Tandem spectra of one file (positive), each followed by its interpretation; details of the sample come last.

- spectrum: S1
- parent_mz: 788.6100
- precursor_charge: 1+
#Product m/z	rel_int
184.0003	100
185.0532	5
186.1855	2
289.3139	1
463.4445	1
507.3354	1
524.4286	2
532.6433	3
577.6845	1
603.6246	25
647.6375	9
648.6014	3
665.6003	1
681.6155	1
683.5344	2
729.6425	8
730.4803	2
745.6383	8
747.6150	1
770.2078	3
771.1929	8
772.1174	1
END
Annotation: Ion formula probably C44H87NO8P+. A better scan would help confirm this. tR 4865 s.
Annotated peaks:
  m/z 184.0003 C3H7NO6P+

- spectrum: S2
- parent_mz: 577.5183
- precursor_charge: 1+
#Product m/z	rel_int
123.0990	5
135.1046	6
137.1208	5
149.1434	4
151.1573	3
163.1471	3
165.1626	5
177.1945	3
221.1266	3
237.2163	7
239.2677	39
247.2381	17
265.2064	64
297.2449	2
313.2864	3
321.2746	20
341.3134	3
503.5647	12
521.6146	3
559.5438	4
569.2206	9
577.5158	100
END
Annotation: Composition C37H69O4+; not identified further. A better scan would help confirm this. Some main peaks are unassigned, so the spectrum may be mixed. tR 4877 s.

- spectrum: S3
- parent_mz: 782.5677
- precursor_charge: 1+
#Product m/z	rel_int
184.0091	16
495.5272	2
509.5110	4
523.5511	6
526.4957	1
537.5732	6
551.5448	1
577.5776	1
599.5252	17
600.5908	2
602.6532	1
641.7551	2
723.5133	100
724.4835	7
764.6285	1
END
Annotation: Ion formula probably C44H81NO8P+. A better scan would help confirm this. tR 4888 s.

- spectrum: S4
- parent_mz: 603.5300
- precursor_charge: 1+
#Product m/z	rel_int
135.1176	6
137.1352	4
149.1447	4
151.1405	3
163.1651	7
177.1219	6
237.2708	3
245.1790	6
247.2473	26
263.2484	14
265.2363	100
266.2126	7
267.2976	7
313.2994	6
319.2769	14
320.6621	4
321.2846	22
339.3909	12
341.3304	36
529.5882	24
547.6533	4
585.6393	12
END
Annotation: Composition C39H71O4+; not identified further. A better scan would help confirm this. Some main peaks are unassigned, so the spectrum may be mixed. tR 4893 s.

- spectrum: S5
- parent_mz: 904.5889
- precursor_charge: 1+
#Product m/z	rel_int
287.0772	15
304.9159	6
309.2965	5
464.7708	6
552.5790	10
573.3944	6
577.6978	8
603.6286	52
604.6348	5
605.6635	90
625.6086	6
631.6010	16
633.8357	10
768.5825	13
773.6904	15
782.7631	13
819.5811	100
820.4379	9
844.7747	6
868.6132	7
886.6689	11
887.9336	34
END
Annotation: Ion formula probably C47H87NO13P+. tR 4900 s.

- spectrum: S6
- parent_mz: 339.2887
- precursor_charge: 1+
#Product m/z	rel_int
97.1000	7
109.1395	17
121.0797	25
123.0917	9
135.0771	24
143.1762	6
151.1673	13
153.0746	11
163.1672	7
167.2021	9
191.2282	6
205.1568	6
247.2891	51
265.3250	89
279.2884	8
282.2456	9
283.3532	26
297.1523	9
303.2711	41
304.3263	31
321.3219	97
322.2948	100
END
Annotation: Composition C21H39O3+; not identified further. A better scan would help confirm this. Some main peaks are unassigned, so the spectrum may be mixed. tR 4903 s.

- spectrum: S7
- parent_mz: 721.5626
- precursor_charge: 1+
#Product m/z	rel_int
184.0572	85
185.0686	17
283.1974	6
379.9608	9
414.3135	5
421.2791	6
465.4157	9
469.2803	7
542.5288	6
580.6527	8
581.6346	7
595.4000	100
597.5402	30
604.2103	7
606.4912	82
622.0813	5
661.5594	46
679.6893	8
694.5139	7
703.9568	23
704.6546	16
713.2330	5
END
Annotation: Ion formula probably C42H78N2O5P+. A better scan would help confirm this. tR 4908 s.

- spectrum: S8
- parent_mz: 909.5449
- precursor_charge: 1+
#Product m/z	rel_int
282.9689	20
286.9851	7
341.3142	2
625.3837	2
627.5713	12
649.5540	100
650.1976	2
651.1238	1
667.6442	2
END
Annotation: Probably PI 38:4, C47H83O13P, as [M+Na]+. Another ion of the same compound would help confirm this. tR 4911 s.

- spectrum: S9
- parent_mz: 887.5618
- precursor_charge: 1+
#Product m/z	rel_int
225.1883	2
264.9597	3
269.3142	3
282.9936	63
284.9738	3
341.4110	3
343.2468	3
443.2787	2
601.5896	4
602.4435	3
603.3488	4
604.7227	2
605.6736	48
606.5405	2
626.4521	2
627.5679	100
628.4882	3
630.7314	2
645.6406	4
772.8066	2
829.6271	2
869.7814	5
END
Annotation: Probably PI 38:4, C47H83O13P, as [M+H]+. A better scan would help confirm this. tR 4913 s.
Annotated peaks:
  m/z 627.5679 C42H75O3+
  m/z 603.3488 C27H56O12P+

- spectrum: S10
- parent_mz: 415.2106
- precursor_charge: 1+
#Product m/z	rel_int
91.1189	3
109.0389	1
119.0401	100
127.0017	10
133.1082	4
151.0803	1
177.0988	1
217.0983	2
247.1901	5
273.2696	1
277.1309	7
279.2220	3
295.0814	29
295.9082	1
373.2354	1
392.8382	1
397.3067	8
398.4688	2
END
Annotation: Ion formula probably C24H31O6+. A better scan would help confirm this. Some main peaks are unassigned, so the spectrum may be mixed. tR 4916 s.

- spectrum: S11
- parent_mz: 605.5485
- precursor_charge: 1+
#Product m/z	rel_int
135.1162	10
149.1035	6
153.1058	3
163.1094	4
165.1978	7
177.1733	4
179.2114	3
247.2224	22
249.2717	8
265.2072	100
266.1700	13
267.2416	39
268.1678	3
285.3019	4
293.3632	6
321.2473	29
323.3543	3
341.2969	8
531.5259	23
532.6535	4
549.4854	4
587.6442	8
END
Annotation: Ion formula probably C39H73O4+. Some main peaks are unassigned, so the spectrum may be mixed. tR 4920 s.

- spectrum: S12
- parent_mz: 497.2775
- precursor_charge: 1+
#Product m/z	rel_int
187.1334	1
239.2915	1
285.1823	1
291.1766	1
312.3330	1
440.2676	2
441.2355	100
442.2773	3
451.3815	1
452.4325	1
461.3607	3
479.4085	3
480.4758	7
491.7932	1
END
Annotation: Composition C28H43NaO4P+; not identified further. Another ion of the same compound would help confirm this. tR 4925 s.

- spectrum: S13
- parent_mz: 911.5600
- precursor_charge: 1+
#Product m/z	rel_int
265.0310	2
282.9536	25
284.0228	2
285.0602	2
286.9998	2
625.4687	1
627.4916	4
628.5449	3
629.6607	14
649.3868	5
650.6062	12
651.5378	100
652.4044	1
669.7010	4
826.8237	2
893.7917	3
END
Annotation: Probably PI 38:3, C47H85O13P, as [M+Na]+. A better scan would help confirm this. tR 4926 s.
Annotated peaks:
  m/z 651.5378 C36H75O9+
  m/z 649.3868 C34H59NaO8P+
  m/z 627.4916 C40H68O3P+

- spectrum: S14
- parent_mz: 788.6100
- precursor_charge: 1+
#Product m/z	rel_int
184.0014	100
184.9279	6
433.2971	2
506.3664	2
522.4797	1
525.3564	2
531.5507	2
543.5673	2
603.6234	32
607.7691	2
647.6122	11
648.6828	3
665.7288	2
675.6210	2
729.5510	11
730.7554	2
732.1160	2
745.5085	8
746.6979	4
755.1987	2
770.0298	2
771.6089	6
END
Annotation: Ion formula probably C44H87NO8P+. A better scan would help confirm this. tR 4929 s.

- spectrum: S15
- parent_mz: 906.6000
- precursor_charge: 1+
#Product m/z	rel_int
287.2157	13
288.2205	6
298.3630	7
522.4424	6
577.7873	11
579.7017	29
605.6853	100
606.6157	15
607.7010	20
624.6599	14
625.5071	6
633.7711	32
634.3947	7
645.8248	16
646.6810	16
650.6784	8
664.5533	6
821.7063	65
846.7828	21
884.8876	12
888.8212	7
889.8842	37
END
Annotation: Ion formula probably C47H89NO13P+. Another ion of the same compound would help confirm this. tR 4934 s.

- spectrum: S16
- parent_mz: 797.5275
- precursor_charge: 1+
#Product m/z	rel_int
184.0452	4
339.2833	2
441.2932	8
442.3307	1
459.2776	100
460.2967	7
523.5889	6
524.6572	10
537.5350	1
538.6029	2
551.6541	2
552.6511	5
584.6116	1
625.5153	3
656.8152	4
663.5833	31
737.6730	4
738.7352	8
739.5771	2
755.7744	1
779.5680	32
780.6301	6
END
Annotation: Ion formula probably C42H79NaO10P+. A better scan would help confirm this. Some main peaks are unassigned, so the spectrum may be mixed. tR 4936 s.

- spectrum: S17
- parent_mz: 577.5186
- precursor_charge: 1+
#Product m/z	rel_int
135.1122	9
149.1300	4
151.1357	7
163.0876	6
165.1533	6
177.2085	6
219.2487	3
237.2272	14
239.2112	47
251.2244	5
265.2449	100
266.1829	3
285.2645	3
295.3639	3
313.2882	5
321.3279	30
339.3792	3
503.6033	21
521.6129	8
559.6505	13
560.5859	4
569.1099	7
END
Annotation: Ion formula probably C37H69O4+. Some main peaks are unassigned, so the spectrum may be mixed. tR 4942 s.

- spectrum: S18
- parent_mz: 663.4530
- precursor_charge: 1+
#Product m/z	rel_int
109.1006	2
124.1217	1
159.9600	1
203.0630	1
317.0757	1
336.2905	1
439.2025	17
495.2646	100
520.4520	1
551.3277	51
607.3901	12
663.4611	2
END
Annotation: Likely Tris(2,4-di-tert-butylphenyl)phosphate, CC(C)(C)c1ccc(OP(=O)(Oc2ccc(C(C)(C)C)cc2C(C)(C)C)Oc2ccc(C(C)(C)C)cc2C(C)(C)C)c(C(C)(C)C)c1 or a close isomer (C42H63O4P, [M+H]+). Class: Organic phosphoric acids and derivatives. tR 4944 s.
Annotated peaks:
  m/z 607.3901 C38H56O4P+ loss of C4H8
  m/z 551.3277 C34H48O4P+
  m/z 495.2646 C30H40O4P+
  m/z 439.2025 C26H32O4P+
Possible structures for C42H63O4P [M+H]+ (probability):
  Tris(2,4-di-tert-butylphenyl)phosphate, CC(C)(C)c1ccc(OP(=O)(Oc2ccc(C(C)(C)C)cc2C(C)(C)C)Oc2ccc(C(C)(C)C)cc2C(C)(C)C)c(C(C)(C)C)c1, p=43%
  tris(3,5-ditert-butylphenyl) phosphate, CC(C)(C)c1cc(OP(=O)(Oc2cc(C(C)(C)C)cc(C(C)(C)C)c2)Oc2cc(C(C)(C)C)cc(C(C)(C)C)c2)cc(C(C)(C)C)c1, p=4%
  other, p=53%

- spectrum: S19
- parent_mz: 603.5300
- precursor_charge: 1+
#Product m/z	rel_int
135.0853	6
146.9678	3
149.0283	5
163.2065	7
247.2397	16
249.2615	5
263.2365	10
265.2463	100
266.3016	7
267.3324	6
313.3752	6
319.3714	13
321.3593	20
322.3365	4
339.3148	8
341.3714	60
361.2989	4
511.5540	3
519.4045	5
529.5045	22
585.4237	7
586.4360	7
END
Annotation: Composition C39H71O4+; not identified further. A better scan would help confirm this. Some main peaks are unassigned, so the spectrum may be mixed. tR 4952 s.

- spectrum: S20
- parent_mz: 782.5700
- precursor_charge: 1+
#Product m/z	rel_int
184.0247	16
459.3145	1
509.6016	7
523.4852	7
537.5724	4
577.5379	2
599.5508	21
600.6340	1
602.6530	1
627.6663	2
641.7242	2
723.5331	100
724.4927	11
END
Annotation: Probably PC 34:1, C42H82NO8P, as [M+Na]+. A better scan would help confirm this. tR 4956 s.
Annotated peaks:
  m/z 723.5331 C42H76O7P+ loss of H6NNaO
  m/z 599.5508 C37H76O3P+
  m/z 523.4852 C35H64NaO+
  m/z 184.0247 C7H6NO5+

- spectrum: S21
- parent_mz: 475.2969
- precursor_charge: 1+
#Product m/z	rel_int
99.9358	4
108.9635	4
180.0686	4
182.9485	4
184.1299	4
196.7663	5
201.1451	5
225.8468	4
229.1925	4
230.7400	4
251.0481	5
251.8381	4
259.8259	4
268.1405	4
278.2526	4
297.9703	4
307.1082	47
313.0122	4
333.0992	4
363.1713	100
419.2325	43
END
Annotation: Ion formula probably C28H44O4P+. This spectrum alone may not be enough to confirm it. tR 4962 s.
Annotated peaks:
  m/z 419.2325 C24H36O4P+ loss of C4H8
  m/z 363.1713 C20H28O4P+
  m/z 307.1082 C16H20O4P+
Possible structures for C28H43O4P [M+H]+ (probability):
  bis(2,4-ditert-butylphenyl) hydrogen phosphate, CC(C)(C)c1ccc(OP(=O)(O)Oc2ccc(C(C)(C)C)cc2C(C)(C)C)c(C(C)(C)C)c1, p=19%
  bis(3,5-ditert-butyl-4-hydroxyphenyl)phosphinic acid, CC(C)(C)c1cc(P(=O)(O)c2cc(C(C)(C)C)c(O)c(C(C)(C)C)c2)cc(C(C)(C)C)c1O, p=3%
  CC(C)(C)c1cc(-c2cc(C(C)(C)C)cc(C(C)(C)C)c2OP(O)O)c(O)c(C(C)(C)C)c1, p=3%
  bis(3,5-ditert-butylphenyl) hydrogen phosphate, CC(C)(C)c1cc(OP(=O)(O)Oc2cc(C(C)(C)C)cc(C(C)(C)C)c2)cc(C(C)(C)C)c1, p=3%
  other, p=72%

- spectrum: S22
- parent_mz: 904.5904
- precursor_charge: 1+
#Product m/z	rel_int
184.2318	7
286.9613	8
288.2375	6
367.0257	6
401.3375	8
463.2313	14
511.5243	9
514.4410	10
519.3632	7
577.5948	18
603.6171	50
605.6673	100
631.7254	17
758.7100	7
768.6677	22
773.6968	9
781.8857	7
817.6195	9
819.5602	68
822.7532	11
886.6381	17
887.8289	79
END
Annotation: Ion formula probably C47H87NO13P+. A better scan would help confirm this. Some main peaks are unassigned, so the spectrum may be mixed. tR 4965 s.

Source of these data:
Organism or sample type: Homo sapiens
Mass spectrometer: LTQ Orbitrap Velos
Preparation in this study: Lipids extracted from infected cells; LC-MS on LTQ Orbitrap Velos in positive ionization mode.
Material: cells
Treatment: icSARS-CoV delta ORF6 mutant infection
Dose: MOI 5
Time: 0 h post-infection
Strain: 2B4
Method: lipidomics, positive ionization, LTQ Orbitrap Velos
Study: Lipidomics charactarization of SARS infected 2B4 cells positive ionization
